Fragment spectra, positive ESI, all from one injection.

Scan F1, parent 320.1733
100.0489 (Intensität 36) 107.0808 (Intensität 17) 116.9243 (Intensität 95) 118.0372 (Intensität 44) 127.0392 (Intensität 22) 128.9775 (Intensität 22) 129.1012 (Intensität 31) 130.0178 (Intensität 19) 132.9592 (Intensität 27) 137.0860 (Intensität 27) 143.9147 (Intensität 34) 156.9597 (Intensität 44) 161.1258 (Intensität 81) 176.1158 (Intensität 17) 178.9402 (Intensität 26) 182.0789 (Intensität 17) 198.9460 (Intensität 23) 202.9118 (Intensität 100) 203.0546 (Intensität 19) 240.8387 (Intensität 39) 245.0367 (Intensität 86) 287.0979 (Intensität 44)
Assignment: Low-mass fragments fit 127.0392 C6H7O3+. Elutes at 1.2 min.

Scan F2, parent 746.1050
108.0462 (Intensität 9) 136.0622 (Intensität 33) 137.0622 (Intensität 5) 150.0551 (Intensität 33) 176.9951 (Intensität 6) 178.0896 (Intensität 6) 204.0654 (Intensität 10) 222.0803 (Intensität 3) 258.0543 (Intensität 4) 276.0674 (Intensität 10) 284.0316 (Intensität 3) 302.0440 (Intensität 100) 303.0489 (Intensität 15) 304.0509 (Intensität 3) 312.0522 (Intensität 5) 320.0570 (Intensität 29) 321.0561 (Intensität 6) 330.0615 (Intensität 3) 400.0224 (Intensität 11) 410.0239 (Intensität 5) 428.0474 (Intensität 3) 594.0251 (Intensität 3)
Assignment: Low-mass fragments fit 150.0551 C8H8NO2+, 136.0622 C5H6N5+. Elutes at 2.3 min.

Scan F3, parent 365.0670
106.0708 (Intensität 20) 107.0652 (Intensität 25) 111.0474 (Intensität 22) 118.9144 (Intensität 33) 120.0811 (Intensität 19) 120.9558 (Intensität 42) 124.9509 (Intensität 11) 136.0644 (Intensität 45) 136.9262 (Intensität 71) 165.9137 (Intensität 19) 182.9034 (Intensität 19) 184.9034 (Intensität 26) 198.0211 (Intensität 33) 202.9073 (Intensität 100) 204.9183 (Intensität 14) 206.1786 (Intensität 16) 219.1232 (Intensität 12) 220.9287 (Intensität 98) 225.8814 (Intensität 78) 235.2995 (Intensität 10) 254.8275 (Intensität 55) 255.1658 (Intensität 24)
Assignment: Likely inorganic or metal-containing ion. (p = 0.65). Elutes at 2.5 min.

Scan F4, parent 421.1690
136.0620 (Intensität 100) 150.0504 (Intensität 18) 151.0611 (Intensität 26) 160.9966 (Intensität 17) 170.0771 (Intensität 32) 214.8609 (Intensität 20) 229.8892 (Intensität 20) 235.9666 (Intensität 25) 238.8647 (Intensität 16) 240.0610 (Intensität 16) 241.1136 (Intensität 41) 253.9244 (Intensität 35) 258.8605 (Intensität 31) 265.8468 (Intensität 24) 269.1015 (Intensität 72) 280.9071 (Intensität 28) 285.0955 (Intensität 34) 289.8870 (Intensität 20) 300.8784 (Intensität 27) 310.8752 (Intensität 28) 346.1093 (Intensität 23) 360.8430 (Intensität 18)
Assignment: Low-mass fragments fit 151.0611 C5H11O5+, 136.0620 C5H6N5+. Elutes at 5.2 min.

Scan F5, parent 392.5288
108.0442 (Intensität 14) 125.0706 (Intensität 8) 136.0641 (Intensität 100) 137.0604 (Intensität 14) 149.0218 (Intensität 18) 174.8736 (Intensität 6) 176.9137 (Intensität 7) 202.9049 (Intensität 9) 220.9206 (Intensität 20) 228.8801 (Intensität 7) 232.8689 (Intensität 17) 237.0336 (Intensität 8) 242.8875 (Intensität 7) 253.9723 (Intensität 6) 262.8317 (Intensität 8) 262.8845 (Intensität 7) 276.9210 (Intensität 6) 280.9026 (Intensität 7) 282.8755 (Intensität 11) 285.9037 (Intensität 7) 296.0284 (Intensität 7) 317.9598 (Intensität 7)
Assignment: Low-mass fragments fit 137.0604 C8H9O2+. Elutes at 5.4 min.

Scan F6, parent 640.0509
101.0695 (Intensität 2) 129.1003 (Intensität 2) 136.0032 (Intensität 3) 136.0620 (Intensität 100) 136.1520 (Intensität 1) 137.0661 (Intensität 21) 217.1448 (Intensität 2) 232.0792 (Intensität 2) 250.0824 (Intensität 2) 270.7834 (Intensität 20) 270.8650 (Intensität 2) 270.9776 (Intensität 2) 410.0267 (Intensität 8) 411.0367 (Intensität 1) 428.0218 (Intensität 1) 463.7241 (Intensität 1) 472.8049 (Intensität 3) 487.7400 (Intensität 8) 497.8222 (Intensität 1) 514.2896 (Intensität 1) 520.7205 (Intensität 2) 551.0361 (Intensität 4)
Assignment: Low-mass fragments fit 136.0620 C5H6N5+. Candidate ion formulas, none certain: C21H16FN7O14P+ (54% of fragment height). Top candidate: [M+H]+ of C21H15FN7O14P. Elutes at 6.8 min.

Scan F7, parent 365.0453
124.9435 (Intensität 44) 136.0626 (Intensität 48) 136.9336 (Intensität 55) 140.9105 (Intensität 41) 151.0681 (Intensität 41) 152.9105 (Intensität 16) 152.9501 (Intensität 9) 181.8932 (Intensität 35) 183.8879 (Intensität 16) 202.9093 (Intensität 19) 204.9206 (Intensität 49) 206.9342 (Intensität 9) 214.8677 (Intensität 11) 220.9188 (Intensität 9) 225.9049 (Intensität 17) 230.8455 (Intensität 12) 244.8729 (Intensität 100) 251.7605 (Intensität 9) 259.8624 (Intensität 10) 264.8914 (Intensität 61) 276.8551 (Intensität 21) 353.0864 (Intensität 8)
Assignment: Likely inorganic or metal-containing ion. (p = 0.65). Elutes at 7.9 min.

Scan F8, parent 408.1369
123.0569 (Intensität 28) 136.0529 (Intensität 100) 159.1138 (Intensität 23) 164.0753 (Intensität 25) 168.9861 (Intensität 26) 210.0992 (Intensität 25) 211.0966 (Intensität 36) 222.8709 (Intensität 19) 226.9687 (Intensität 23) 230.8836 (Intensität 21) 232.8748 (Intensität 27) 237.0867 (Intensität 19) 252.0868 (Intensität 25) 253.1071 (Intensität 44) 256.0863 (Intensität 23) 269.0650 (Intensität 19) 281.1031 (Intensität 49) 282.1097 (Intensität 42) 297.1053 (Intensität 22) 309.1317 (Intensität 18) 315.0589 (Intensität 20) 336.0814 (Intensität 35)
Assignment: Low-mass fragments fit 159.1138 C7H15N2O2+. Elutes at 9.6 min.

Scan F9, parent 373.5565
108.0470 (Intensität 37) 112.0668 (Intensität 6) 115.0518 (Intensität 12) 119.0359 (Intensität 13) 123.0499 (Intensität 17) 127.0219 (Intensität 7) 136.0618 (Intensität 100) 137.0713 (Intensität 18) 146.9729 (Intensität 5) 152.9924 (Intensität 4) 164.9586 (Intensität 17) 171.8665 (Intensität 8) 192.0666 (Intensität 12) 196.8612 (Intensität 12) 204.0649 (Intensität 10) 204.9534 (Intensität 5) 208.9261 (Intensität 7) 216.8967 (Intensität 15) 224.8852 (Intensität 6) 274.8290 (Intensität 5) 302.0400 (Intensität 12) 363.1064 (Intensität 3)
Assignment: Low-mass fragments fit 137.0713 C7H9N2O+, 119.0359 C5H3N4+. Elutes at 10.6 min.

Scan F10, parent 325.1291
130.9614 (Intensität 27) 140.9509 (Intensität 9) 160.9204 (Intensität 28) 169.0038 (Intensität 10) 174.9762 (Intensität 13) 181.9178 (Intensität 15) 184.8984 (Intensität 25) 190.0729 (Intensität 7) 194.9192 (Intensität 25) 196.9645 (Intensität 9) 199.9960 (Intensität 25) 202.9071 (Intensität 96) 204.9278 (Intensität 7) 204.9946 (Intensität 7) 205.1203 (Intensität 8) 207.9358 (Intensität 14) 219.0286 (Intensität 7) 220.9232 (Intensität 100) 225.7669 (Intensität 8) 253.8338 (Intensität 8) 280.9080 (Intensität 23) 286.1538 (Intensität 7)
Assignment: Unknown. Elutes at 12.1 min.

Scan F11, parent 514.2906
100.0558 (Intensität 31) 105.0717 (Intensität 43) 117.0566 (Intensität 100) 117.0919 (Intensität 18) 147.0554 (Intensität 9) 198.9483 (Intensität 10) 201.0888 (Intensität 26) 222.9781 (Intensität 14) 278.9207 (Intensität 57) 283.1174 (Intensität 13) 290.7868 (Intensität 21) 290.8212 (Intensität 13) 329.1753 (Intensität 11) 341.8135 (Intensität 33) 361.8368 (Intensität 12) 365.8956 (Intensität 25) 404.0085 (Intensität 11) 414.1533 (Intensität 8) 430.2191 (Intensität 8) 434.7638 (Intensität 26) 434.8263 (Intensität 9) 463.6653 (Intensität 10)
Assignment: Low-mass fragments fit 147.0554 C8H7N2O+, 117.0919 C6H13O2+. Elutes at 14.5 min.

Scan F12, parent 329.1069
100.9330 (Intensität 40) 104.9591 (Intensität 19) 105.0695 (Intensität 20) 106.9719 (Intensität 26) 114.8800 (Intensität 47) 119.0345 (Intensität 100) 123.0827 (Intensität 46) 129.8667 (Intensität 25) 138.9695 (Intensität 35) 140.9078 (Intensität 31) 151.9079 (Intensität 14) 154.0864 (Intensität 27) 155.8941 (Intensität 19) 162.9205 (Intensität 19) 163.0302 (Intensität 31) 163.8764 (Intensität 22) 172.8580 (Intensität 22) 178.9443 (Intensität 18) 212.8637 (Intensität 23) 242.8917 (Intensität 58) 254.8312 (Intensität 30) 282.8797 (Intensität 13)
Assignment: Low-mass fragments fit 119.0345 C4H7O4+. Elutes at 15.0 min.

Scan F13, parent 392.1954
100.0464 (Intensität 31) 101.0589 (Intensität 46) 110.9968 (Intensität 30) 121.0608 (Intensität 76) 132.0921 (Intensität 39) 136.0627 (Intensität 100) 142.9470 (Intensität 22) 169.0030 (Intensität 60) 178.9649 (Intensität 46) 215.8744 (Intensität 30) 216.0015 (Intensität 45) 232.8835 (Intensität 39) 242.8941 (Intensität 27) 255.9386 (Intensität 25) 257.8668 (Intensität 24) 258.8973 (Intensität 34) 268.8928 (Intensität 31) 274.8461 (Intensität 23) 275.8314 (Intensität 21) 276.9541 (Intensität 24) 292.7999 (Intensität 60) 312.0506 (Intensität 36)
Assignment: Low-mass fragments fit 136.0627 C5H6N5+. Elutes at 15.1 min.

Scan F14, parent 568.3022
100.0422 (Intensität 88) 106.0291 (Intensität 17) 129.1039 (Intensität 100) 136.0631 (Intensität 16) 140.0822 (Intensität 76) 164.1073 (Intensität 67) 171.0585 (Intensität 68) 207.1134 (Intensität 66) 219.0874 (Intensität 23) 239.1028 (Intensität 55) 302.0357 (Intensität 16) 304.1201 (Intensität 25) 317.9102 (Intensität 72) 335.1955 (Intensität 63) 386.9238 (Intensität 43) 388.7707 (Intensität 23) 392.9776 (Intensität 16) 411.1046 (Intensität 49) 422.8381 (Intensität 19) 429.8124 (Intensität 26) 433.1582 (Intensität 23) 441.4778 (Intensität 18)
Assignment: Low-mass fragments fit 164.1073 C10H14NO+, 140.0822 C6H10N3O+. Elutes at 15.4 min.

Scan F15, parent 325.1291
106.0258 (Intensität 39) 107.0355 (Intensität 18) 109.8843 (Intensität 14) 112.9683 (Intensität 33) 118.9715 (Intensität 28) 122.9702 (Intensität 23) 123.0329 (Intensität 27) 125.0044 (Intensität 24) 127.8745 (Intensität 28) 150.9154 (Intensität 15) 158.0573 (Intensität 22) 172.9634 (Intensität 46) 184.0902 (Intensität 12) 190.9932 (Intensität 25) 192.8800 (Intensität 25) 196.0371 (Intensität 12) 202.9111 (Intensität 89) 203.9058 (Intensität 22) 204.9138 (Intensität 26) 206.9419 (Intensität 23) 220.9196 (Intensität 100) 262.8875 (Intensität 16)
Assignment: Low-mass fragments fit 107.0355 C4H3N4+. Elutes at 16.4 min.

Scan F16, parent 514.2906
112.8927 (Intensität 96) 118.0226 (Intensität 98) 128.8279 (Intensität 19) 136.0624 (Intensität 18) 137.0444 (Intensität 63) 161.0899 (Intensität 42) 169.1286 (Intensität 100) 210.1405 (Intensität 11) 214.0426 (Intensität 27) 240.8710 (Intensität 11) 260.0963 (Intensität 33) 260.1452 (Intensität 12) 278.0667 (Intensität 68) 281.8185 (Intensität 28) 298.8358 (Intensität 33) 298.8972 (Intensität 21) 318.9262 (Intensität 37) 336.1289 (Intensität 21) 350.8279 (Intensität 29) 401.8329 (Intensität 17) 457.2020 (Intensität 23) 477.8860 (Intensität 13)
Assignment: Low-mass fragments fit 136.0624 C5H6N5+. Elutes at 16.7 min.

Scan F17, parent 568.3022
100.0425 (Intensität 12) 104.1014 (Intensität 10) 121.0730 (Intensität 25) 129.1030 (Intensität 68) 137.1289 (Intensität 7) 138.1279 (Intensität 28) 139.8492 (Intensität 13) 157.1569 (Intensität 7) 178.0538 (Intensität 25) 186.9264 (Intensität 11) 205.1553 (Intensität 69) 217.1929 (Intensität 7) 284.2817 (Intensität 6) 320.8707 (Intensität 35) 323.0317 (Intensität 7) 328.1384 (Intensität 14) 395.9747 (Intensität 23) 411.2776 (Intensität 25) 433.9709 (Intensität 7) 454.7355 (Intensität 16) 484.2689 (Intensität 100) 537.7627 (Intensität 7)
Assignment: Low-mass fragments fit 138.1279 C9H16N+, 129.1030 C6H13N2O+. Elutes at 17.8 min.

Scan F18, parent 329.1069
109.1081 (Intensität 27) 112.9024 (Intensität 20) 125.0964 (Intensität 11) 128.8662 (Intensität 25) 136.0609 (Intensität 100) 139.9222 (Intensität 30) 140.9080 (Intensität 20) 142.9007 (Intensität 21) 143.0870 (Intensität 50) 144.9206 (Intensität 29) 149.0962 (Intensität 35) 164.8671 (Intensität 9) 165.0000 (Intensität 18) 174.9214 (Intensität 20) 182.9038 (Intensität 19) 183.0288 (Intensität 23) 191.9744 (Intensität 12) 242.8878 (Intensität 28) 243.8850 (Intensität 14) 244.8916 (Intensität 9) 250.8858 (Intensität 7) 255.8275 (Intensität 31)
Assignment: Low-mass fragments fit 149.0962 C10H13O+, 125.0964 C8H13O+. Elutes at 18.2 min.

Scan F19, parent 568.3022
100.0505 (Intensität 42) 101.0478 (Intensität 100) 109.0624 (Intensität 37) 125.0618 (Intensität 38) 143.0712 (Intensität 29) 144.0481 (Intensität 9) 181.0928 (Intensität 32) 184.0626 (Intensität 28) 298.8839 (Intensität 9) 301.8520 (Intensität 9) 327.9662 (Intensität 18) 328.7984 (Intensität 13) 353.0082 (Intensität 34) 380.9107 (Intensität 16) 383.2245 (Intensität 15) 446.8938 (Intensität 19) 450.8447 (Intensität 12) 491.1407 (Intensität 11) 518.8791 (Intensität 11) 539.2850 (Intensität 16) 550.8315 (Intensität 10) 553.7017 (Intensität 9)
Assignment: Low-mass fragments fit 143.0712 C7H11O3+, 100.0505 C3H6N3O+. Elutes at 19.1 min.

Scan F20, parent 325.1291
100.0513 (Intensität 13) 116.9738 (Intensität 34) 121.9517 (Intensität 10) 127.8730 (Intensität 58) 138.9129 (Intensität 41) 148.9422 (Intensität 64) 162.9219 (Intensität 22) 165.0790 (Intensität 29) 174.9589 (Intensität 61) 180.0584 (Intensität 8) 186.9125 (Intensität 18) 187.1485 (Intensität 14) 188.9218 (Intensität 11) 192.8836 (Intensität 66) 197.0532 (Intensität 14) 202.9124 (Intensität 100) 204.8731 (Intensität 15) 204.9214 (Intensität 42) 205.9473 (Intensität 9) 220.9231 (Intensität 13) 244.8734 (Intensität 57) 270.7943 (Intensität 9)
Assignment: Low-mass fragments fit 100.0513 C3H6N3O+. Elutes at 19.7 min.

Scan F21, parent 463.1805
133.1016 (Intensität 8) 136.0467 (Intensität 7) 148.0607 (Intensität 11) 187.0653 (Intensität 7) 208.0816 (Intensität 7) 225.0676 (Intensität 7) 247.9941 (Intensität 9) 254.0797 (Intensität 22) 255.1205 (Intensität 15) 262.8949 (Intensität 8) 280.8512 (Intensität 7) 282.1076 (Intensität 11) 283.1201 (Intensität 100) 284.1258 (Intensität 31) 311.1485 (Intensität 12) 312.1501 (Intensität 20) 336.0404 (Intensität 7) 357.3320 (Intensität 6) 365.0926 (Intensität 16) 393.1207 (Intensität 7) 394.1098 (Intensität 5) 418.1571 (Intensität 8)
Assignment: Low-mass fragments fit 148.0607 C5H10NO4+, 133.1016 C10H13+. Elutes at 20.3 min.

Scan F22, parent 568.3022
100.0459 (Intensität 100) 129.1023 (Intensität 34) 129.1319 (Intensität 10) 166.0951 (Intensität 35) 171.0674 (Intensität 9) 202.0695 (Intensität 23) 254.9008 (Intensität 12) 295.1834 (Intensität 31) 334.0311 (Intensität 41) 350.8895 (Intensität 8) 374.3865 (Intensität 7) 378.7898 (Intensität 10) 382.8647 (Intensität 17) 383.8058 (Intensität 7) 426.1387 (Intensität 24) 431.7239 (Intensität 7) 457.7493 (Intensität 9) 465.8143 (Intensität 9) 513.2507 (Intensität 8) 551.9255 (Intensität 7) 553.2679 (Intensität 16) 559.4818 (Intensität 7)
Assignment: Low-mass fragments fit 171.0674 C9H7N4+, 129.1023 C6H13N2O+. Elutes at 20.7 min.

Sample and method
Listed for the study as a whole: Human, Rat, Mouse, Monkey
Mass spectrometer: 6530 QTOF/MS
This injection: time: 4 h; material: liver microsomes
Dataset: sildenafil citrate in vitro metabolism data at human, rat, mouse, monkey, dog microsome
MassIVE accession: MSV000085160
